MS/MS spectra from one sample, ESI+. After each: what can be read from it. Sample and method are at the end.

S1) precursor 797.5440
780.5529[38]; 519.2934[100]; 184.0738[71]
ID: Tentative composition C41H79N2NaO9P+. Another ion of the same compound would help confirm this. Retention 8.2 min.

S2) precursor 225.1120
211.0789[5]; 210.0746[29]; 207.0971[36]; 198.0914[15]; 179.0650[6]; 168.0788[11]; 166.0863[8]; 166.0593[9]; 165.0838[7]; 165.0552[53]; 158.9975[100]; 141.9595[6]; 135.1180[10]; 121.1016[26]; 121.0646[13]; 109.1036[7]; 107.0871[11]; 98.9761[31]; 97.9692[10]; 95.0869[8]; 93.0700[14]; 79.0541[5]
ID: Ion C12H17O4+, likely [M+H]+ of C12H16O4; structure open. Retention 3.1 min.

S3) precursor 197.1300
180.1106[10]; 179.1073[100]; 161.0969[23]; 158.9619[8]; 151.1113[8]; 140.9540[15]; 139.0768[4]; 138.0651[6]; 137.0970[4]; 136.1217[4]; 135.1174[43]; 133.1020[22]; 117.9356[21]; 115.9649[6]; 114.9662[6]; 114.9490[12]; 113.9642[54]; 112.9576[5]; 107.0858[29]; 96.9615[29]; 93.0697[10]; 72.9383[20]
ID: Ion formula C10H17N2O2+; adduct and structure open. Another ion of the same compound would help confirm this. Some main peaks are unassigned, so the spectrum may be mixed. Retention 3.3 min.

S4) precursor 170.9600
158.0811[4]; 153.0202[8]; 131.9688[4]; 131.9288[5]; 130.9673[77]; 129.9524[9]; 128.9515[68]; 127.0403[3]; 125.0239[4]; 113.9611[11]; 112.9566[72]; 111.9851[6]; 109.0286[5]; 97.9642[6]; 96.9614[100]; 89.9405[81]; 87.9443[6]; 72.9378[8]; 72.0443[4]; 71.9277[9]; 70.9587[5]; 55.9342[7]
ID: Reads as inorganic or metal-containing ion. Retention 1.3 min.

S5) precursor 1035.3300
595.1445[2]; 455.1523[5]; 442.1447[3]; 441.1403[17] C20H25O11+; 311.1017[2]; 310.1011[19]; 309.0971[100] C15H17O7+; 293.1026[3]; 291.0877[9] C15H15O6+; 288.0568[7]; 287.0560[47] C15H11O6+; 279.0891[11] C14H15O6+; 243.0913[2]; 225.0765[3]; 165.0544[3]; 163.0621[3]; 148.0501[3]; 147.0680[4]; 147.0451[43] C9H7O2+; 145.0501[8] C6H9O4+; 129.0564[3]; 85.0308[4]
ID: Tentative composition C48H59O25+. Retention 3.7 min.

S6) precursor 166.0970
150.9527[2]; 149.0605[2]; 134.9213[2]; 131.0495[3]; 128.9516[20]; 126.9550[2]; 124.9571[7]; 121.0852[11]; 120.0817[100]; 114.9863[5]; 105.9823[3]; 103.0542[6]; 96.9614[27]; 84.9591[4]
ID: Tentative composition C8H12N3O+. A better scan would help confirm this. Retention 1.3 min.

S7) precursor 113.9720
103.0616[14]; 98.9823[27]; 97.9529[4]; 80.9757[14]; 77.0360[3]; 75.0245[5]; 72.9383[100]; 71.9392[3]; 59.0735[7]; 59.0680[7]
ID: Reads as inorganic or metal-containing ion. Retention 0.3 min.

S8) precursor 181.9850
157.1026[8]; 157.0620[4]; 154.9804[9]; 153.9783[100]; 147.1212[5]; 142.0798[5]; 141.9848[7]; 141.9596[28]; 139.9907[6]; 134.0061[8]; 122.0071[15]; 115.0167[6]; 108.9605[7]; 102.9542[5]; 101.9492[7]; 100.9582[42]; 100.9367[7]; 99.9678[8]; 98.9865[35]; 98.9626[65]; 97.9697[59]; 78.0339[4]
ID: Reads as inorganic or metal-containing ion. Retention 5.0 min.

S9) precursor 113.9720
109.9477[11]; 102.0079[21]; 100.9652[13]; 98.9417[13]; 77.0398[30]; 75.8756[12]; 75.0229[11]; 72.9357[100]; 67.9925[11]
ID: Reads as inorganic or metal-containing ion. A better scan would help confirm this. Retention 1.7 min.

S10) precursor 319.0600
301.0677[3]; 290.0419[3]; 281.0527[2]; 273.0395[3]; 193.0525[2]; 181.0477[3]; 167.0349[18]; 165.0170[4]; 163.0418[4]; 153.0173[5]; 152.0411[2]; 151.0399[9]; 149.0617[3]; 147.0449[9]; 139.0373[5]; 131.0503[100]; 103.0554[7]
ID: Probably not a sample metabolite as such: calcium adduct ion, CaC13H15N2O5+. Retention 3.4 min.

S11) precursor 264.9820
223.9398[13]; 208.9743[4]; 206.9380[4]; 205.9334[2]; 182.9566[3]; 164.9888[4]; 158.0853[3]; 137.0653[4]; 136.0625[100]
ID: Reads as inorganic or metal-containing ion. Retention 1.1 min.

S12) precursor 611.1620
444.0972[19]; 443.0969[86] C22H19O10+; 426.0897[18]; 425.0870[72]; 318.0697[11]; 317.0653[54] C16H13O7+; 307.0815[61] C15H15O7+; 306.0690[11]; 305.0660[79] C15H13O7+; 299.0549[25] C16H11O6+; 289.0696[14] C15H13O6+; 288.0586[18]; 287.0551[100] C15H11O6+; 277.0729[11] C14H13O6+; 275.0552[50] C14H11O6+; 263.0545[30] C13H11O6+; 181.0491[12] C9H9O4+; 179.0345[30] C9H7O4+; 155.0342[10] C7H7O4+; 151.0405[25] C8H7O3+; 139.0401[68] C7H7O3+; 127.0399[67] C6H7O3+
ID: Ion formula C27H31O16+; adduct and structure open. A better scan would help confirm this. Retention 1.6 min.

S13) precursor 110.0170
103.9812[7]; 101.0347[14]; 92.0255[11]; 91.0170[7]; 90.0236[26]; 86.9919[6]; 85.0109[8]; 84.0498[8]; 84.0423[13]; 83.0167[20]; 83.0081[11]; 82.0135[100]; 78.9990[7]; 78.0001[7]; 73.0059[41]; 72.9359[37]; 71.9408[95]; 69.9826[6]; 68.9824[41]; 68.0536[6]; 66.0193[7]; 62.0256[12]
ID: Reads as inorganic or metal-containing ion. A better scan would help confirm this. Retention 0.4 min.

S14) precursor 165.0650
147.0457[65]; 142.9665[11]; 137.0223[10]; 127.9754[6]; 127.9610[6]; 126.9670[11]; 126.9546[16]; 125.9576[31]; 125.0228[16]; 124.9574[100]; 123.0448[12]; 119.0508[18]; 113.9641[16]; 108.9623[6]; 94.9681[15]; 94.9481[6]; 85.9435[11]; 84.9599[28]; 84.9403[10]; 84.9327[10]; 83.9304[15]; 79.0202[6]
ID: Reads as inorganic or metal-containing ion. A better scan would help confirm this. Retention 2.9 min.

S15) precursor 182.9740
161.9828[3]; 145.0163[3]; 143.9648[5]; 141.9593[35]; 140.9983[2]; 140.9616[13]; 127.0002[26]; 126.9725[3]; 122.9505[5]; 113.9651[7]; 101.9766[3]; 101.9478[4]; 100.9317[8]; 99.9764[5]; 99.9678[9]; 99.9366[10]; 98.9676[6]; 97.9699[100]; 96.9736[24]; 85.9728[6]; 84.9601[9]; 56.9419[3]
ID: Reads as inorganic or metal-containing ion. Retention 0.4 min.

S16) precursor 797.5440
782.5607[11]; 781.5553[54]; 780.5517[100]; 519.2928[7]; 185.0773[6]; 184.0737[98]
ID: Tentative composition C41H79N2NaO9P+. Another ion of the same compound would help confirm this. Retention 8.7 min.

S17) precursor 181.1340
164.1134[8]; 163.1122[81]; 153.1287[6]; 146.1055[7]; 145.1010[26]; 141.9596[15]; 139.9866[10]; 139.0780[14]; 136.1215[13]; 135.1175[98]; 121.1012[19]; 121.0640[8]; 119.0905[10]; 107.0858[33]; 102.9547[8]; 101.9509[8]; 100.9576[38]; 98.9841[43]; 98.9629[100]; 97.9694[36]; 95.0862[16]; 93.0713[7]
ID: Tentative composition C10H17N2O+. Another ion of the same compound would help confirm this. Retention 5.2 min.

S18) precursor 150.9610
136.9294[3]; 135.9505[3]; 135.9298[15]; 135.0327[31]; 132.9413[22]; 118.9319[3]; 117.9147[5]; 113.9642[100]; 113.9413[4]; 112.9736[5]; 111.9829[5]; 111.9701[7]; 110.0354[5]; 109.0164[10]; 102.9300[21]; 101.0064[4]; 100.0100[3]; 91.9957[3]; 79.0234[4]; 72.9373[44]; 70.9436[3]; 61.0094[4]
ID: Reads as inorganic or metal-containing ion. Retention 0.7 min.

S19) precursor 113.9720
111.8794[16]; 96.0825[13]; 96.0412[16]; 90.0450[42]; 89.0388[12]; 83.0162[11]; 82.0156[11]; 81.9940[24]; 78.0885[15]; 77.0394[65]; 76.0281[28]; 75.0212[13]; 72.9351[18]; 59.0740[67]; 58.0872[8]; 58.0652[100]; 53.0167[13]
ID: Reads as inorganic or metal-containing ion. A better scan would help confirm this. Retention 4.2 min.

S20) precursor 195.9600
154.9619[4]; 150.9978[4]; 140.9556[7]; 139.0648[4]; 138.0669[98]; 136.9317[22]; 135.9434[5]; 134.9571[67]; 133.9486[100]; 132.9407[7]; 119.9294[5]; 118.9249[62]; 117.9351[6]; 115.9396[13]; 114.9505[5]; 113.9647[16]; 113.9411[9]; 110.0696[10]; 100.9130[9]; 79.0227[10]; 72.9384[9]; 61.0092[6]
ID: Reads as inorganic or metal-containing ion. Retention 0.7 min.

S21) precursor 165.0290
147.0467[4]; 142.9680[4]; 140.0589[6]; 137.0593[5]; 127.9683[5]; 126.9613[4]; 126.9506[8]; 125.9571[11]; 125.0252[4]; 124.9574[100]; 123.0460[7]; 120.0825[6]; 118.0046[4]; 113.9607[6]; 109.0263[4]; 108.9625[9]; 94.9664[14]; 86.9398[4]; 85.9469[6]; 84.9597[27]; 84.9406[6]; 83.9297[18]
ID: Reads as inorganic or metal-containing ion. Retention 2.9 min.

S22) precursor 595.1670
443.0956[34] C22H19O10+; 428.1064[12]; 427.1009[39] C22H19O9+; 426.0898[12]; 425.0851[47]; 409.0917[40]; 317.0672[34] C16H13O7+; 307.0811[14] C15H15O7+; 305.0671[31] C15H13O7+; 301.0717[23] C16H13O6+; 299.0543[24] C16H11O6+; 291.0859[45] C15H15O6+; 289.0703[40] C15H13O6+; 288.0570[19]; 287.0554[100] C15H11O6+; 275.0553[57] C14H11O6+; 271.0596[14] C15H11O5+; 263.0543[15] C13H11O6+; 247.0607[35] C13H11O5+; 179.0356[22] C9H7O4+; 139.0400[51] C7H7O3+; 127.0398[70] C6H7O3+
ID: [M]+ of C27H31O15; a weak lead is Cyanidin-3-O-rutinoside, CC1OC(OCC2OC(Oc3cc4c(O)cc(O)cc4[o+]c3-c3ccc(O)c(O)c3)C(O)C(O)C2O)C(O)C(O)C1O or something close to it. Retention 1.7 min.
Ranked candidates: 0.34 Cyanidin-3-O-rutinoside, CC1OC(OCC2OC(Oc3cc4c(O)cc(O)cc4[o+]c3-c3ccc(O)c(O)c3)C(O)C(O)C2O)C(O)C(O)C1O as [M]+ | 0.04 kaempfenol-3-rham(4)-gluc, CC1OC(OC2C(CO)OC(Oc3c(-c4ccc(O)cc4)oc4cc(O)cc(O)c4c3=O)C(O)C2O)C(O)C(O)C1O as [M+H]+ | 0.03 CC1OC(OC2C(Oc3c(-c4ccc(O)c(O)c4)oc4cccc(O)c4c3=O)OC(CO)C(O)C2O)C(O)C(O)C1O as [M+H]+ | 0.59 other

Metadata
Organism: Camellia sinensis
This injection: material: green tea
Dataset: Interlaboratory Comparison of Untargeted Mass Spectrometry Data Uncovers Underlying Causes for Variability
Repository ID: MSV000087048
